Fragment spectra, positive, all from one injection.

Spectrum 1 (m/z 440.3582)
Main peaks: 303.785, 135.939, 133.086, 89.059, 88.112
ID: Ion formula C22H50NO7+; adduct and structure open. Likely class: Organooxygen compounds. A better scan would help confirm this. The spectrum may be mixed. RT 2.1 min. Collision energy 30.
Fragment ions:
  89.059 C4H9O2+
  133.086 C6H13O3+

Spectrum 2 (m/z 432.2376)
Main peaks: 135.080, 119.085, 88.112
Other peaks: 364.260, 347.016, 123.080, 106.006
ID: Ion formula probably C24H34NO6+. A better scan would help confirm this. The spectrum may be mixed. RT 2.1 min. Collision energy 30.
Fragment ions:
  88.112 C5H14N+
  119.085 C9H11+
  123.080 C8H11O+
  135.080 C9H11O+

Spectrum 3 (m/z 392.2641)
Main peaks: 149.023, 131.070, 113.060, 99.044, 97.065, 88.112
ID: Ion formula probably C19H38NO7+. Possibly formed in the source. The spectrum may be mixed. RT 2.1 min. Collision energy 30.
Fragment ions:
  88.112 C5H14N+
  97.065 C6H9O+
  99.044 C5H7O2+
  113.060 C6H9O2+
  131.070 C6H11O3+
  149.023 C8H5O3+

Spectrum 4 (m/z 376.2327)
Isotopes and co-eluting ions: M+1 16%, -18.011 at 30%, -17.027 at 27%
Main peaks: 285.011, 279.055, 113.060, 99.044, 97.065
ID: Ion formula probably C18H34NO7+. A better scan would help confirm this. RT 2.1 min. Collision energy 30.
Fragment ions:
  97.065 C6H9O+
  99.044 C5H7O2+
  113.060 C6H9O2+

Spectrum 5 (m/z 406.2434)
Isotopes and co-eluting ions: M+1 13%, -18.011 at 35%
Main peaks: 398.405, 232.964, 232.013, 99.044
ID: Ion formula probably C19H36NO8+. A better scan would help confirm this. Some main peaks are unassigned, so the spectrum may be mixed. RT 2.1 min. Collision energy 30.

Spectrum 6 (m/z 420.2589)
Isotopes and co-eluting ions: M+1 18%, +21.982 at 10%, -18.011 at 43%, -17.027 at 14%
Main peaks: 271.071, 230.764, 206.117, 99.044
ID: Ion formula probably C20H38NO8+. A better scan would help confirm this. RT 2.1 min. Collision energy 30.
Fragment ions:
  99.044 C5H7O2+
  206.117 C12H16NO2+

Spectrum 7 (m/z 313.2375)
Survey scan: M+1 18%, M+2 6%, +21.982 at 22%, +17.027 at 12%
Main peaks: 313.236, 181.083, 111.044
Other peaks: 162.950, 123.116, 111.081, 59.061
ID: Ion formula probably C18H33O4+. RT 2.1 min. Collision energy 30.
Fragment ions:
  111.044 C6H7O2+
  111.081 C7H11O+
  123.116 C9H15+ (C9H18O4 lost)
  313.236 precursor

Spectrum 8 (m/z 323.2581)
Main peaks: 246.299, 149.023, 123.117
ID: Ion formula C20H35O3+; adduct and structure open. A better scan would help confirm this. The spectrum may be mixed. RT 2.1 min. Collision energy 30.

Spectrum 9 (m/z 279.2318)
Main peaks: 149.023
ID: Ion formula C18H31O2+; adduct and structure open. This ion alone may not settle the call. Some main peaks are unassigned, so the spectrum may be mixed. The spectrum may be mixed. RT 2.1 min. Collision energy 30.

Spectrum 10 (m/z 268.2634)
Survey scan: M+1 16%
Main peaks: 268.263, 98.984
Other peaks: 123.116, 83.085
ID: Ion formula probably C17H34NO+. A better scan would help confirm this. RT 2.1 min. Collision energy 30.

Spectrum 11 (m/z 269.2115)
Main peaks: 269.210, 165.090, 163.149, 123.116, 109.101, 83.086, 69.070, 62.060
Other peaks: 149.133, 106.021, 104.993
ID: Ion formula probably C16H29O3+. A better scan would help confirm this. The spectrum may be mixed. RT 2.1 min. Collision energy 30.

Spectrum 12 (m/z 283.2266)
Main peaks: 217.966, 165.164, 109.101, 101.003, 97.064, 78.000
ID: Ion formula C17H31O3+; adduct and structure open. A better scan would help confirm this. The spectrum may be mixed. RT 2.1 min. Collision energy 30.
Candidates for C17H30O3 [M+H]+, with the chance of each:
  0.16 [(4E)-5,9-dimethyldeca-4,8-dienyl] 2-methylpropyl carbonate, CC(C)=CCCC(C)=CCCCOC(=O)OCC(C)C
  0.05 CC=CCCC(C)=CCCC(C)OC(=O)OCC(C)C
  0.79 not listed
Fragment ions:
  97.064 C6H9O+ (C11H22O2 lost)
  109.101 C8H13+ (C9H18O3 lost)
  165.164 C12H21+ (C5H10O3 lost)

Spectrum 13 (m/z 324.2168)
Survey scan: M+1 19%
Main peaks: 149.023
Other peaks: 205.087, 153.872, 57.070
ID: [M+NH4]+ of C18H26O4; a weak lead is 2-O-(3-methylbutyl) 1-O-pentyl benzene-1,2-dicarboxylate, CCCCCOC(=O)c1ccccc1C(=O)OCCC(C)C or something close to it. Likely class: Benzene and substituted derivatives. RT 2.1 min. Collision energy 30.
Fragment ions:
  57.070 C4H9+
  149.023 C8H5O3+ (C10H25NO lost)

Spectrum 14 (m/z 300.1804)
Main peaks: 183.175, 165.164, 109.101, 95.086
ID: Ion formula probably C15H26NO5+. The spectrum may be mixed. RT 2.1 min. Collision energy 30.
Fragment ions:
  95.086 C7H11+
  109.101 C8H13+ (C7H13NO5 lost)
  165.164 C12H21+ (C3H5NO5 lost)
  183.175 C12H23O+ (C3H3NO4 lost)

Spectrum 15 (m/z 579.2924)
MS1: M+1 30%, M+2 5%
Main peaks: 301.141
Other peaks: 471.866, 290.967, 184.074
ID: Ion formula probably C32H44NaO8+. RT 2.1 min. Collision energy 30.
Fragment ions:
  301.141 C16H22NaO4+

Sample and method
Organism: Caenorhabditis elegans
Acquired on: Thermo Orbitrap ID-X Tribrid
Sample: time: day 1 adult; medium: NGM plates with OP50, 51 mM NaCl; material: whole worms (day 1 adults); method: positive mode lipidomics, C18; genotype: wild type; sample source: C.Elegans tissue
Project: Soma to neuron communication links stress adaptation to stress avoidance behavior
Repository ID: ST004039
